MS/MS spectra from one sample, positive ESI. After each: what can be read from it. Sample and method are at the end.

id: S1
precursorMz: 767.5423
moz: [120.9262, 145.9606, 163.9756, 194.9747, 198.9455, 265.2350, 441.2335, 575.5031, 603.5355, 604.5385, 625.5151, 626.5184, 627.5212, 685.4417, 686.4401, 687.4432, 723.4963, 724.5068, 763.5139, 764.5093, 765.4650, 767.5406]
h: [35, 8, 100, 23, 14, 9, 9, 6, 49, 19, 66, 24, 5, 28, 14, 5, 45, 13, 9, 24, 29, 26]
Tentative composition C41H78NNaO8P+. What was isolated is the M+1 isotope of that ion. Estimated probability 0.80. Retention 430 s.

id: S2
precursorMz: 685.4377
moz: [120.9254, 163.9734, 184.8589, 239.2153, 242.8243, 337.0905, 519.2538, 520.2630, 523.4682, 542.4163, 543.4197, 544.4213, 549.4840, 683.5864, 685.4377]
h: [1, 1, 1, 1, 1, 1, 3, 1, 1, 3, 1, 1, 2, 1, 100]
Tentative composition C42H63NaO4P+. This ion alone may not settle the call. Retention 436 s.

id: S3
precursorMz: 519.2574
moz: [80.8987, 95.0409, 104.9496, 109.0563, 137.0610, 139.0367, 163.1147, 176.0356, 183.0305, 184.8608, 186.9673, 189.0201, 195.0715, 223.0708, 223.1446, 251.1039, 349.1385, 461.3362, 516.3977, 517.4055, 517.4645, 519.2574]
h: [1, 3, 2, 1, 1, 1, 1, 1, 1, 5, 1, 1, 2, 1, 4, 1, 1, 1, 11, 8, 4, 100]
Tentative composition C27H34F3N4O3+. This scan alone may not settle the call. Retention 438 s.

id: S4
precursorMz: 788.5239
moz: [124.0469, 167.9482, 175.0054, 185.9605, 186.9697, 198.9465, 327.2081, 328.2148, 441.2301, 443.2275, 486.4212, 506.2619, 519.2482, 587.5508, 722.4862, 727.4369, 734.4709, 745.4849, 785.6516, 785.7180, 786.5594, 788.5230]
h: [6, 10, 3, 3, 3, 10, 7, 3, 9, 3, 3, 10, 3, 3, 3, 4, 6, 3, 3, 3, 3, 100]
Tentative composition C43H76NNaO8P+. Retention 443 s.

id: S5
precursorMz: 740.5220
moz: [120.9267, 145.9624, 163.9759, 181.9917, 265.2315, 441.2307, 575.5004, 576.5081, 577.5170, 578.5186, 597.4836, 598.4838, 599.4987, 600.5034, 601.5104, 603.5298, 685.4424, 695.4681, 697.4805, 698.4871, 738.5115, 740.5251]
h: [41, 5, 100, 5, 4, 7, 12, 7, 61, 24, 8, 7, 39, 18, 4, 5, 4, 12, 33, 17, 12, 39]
assignment: [null, null, null, null, null, null, null, null, null, null, null, null, "C37H68NaO4+", null, null, "C37H72NaO4+", null, "C37H69NaO8P+ (loss of C2H7N)", "C37H71NaO8P+ (loss of C2H5N)", null, null, "C39H76NNaO8P+ (precursor)"]
Tentative composition C39H76NNaO8P+. Estimated probability 0.80. Retention 459 s.

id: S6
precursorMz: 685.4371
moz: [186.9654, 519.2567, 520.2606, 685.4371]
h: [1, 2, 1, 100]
Tentative composition C42H63NaO4P+. This ion alone may not settle the call. Retention 478 s.

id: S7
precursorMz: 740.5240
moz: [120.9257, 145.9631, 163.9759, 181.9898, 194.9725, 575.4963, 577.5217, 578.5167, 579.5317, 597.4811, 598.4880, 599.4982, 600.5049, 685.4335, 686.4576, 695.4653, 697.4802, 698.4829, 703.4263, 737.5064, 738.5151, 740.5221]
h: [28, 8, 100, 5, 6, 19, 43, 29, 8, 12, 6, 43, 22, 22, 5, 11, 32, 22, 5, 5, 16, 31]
assignment: [null, "C3HNO4P+", null, null, null, null, null, null, null, null, "C38H64NO4+", "C37H68NaO4+", "C33H72NNaO4P+", null, null, "C37H69NaO8P+ (loss of C2H7N)", "C37H71NaO8P+ (loss of C2H5N)", null, null, null, null, "C39H76NNaO8P+ (precursor)"]
Tentative composition C39H76NNaO8P+. Likely class: Glycerophospholipids. Estimated probability 0.80. Retention 493 s.

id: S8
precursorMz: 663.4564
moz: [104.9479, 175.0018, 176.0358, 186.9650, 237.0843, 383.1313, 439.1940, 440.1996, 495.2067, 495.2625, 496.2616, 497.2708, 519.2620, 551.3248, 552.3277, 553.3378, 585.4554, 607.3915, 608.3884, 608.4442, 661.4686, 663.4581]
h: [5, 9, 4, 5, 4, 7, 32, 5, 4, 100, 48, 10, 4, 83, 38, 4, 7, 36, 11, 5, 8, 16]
assignment: [null, null, null, null, null, null, null, null, null, "C30H40O4P+", null, null, null, "C34H48O4P+", null, null, null, "C38H56O4P+ (loss of C4H8)", null, null, null, "C42H64O4P+ (precursor)"]
Likely Tris(2,4-di-tert-butylphenyl)phosphate, CC(C)(C)c1ccc(OP(=O)(Oc2ccc(C(C)(C)C)cc2C(C)(C)C)Oc2ccc(C(C)(C)C)cc2C(C)(C)C)c(C(C)(C)C)c1 (C42H63O4P, [M+H]+). Likely class: Organic phosphoric acids and derivatives. Estimated probability 0.82. Retention 498 s.
Possible structures for C42H63O4P [M+H]+ (probability): Tris(2,4-di-tert-butylphenyl)phosphate, CC(C)(C)c1ccc(OP(=O)(Oc2ccc(C(C)(C)C)cc2C(C)(C)C)Oc2ccc(C(C)(C)C)cc2C(C)(C)C)c(C(C)(C)C)c1, p=82%; other, p=18%

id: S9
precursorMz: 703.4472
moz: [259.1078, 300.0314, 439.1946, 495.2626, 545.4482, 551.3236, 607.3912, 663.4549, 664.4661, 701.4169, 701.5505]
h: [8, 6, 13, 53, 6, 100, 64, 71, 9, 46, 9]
Tentative composition C42H65NaO5P+. Estimated probability 0.87. Retention 509 s.

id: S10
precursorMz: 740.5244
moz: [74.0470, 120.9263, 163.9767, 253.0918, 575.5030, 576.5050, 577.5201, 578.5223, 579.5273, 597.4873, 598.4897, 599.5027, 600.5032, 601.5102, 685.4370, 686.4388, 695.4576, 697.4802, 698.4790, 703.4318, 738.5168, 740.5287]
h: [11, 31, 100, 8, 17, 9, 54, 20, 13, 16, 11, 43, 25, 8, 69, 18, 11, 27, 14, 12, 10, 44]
Tentative composition C39H76NNaO8P+. Retention 518 s.

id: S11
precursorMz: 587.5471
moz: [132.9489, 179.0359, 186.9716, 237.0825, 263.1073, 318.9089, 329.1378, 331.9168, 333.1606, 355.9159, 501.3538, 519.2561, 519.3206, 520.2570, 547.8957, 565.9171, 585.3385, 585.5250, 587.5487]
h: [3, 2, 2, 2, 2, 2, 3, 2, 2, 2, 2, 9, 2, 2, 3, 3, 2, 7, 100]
Likely inorganic or metal-containing ion. This scan alone may not settle the call. Estimated probability 0.77. Retention 537 s.

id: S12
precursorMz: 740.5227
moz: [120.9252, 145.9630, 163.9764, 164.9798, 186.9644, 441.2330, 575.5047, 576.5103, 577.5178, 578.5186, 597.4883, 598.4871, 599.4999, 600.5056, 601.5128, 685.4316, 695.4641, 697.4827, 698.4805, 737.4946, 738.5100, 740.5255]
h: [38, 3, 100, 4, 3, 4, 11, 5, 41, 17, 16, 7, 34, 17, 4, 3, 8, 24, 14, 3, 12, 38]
assignment: [null, null, null, null, null, null, null, null, null, null, null, "C38H64NO4+", "C37H68NaO4+", "C33H72NNaO4P+", null, null, "C37H69NaO8P+ (loss of C2H7N)", "C37H71NaO8P+ (loss of C2H5N)", null, null, null, "C39H76NNaO8P+ (precursor)"]
Tentative composition C39H76NNaO8P+. Estimated probability 0.80. Retention 546 s.

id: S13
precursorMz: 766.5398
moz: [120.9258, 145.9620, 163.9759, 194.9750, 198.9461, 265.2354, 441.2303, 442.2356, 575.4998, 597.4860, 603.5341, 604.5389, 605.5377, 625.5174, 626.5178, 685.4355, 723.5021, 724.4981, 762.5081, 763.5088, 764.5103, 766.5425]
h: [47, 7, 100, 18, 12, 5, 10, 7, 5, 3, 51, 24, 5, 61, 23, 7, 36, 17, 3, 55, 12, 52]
Ion C41H78NNaO8P+, likely [M+Na]+ of C41H78NO8P; structure open. Retention 555 s.

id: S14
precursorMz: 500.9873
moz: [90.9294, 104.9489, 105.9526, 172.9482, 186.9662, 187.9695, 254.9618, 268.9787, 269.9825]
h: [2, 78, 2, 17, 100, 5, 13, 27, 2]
Likely inorganic or metal-containing ion. Estimated probability 0.80. Retention 563 s.

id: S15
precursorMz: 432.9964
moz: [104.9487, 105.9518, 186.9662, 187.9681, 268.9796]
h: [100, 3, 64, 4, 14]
Likely inorganic or metal-containing ion. Estimated probability 0.80. Retention 568 s.

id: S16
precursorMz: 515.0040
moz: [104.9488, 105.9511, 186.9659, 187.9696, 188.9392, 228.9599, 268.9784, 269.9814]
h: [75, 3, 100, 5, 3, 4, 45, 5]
Likely inorganic or metal-containing ion. Estimated probability 0.80. Retention 570 s.

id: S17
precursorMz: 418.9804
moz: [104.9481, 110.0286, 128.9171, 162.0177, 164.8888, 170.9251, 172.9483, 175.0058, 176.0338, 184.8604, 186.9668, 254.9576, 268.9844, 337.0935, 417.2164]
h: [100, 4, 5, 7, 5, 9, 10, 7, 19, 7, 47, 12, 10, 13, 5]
Likely inorganic or metal-containing ion. Estimated probability 0.80. Retention 573 s.

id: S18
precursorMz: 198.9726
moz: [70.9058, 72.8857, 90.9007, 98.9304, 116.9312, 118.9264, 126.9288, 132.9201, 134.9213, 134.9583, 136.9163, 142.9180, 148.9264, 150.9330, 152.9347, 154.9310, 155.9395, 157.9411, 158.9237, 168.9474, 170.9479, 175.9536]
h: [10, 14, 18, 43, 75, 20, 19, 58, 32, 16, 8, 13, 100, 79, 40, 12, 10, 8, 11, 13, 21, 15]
Likely inorganic or metal-containing ion. Estimated probability 0.80. Retention 576 s.

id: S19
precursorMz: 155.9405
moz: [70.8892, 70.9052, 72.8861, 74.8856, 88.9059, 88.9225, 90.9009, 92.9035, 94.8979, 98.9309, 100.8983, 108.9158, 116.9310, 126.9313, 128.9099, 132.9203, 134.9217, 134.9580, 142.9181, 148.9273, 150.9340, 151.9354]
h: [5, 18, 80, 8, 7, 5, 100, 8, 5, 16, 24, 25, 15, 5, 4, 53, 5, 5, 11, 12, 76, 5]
Likely inorganic or metal-containing ion. Estimated probability 0.80. Retention 577 s.

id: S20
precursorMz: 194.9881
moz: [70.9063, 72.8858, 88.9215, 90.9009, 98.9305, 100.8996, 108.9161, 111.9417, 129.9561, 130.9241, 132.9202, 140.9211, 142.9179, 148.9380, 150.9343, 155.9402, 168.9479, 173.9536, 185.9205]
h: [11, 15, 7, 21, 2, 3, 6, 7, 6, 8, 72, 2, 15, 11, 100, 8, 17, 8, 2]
Likely inorganic or metal-containing ion. Estimated probability 0.80. Retention 579 s.

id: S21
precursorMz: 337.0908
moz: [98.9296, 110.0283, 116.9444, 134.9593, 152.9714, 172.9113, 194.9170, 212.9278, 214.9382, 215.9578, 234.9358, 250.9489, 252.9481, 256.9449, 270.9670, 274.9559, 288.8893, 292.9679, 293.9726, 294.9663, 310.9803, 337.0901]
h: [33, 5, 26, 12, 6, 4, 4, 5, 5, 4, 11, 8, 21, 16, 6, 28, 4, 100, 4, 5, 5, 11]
Likely metal adduct ion. Estimated probability 0.56. Retention 580 s.

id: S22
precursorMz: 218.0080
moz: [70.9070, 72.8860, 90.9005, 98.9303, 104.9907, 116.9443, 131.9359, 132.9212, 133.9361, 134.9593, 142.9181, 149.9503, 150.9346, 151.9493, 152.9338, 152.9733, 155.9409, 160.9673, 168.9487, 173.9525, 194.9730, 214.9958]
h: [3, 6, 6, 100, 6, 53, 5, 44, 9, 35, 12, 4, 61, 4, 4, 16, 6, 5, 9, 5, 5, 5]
Likely inorganic or metal-containing ion. Estimated probability 0.80. Retention 580 s.

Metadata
Source: Pseudomonas fluorescens
Instrument: impact HD
Extract: water
Strain: DSM 106121
Setting: growth temperature 30 C
Medium: DSMZ medium 1
Study: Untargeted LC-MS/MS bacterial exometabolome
Keywords: Natural products
